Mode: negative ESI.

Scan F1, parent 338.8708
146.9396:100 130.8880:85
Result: Likely inorganic or metal-containing ion. This scan alone may not settle the call. Retention 698 s. Energy setting: 30.

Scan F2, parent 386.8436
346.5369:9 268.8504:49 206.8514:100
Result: Likely inorganic or metal-containing ion. This scan alone may not settle the call. Retention 698 s. Energy setting: 30.

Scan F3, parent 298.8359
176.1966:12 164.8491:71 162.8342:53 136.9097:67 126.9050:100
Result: Likely inorganic or metal-containing ion. Retention 700 s. Energy setting: 30.

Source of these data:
Organism: Ipomoea batatas
Acquired on: Shimadzu LCMS-9030
Preparation in this study: Leaves ground in liquid nitrogen, extracted with 80% ice-cold methanol, sonicated, centrifuged, filtered (0.22 µm). Reversed-phase C18 UHPLC, Shimadzu LCMS-9030 qTOF, negative mode.
Method: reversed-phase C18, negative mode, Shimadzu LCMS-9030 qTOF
Strain: Jane
Material: leaves
Extract: 80% methanol
This injection: sample source: leaves Biological Replication
Study: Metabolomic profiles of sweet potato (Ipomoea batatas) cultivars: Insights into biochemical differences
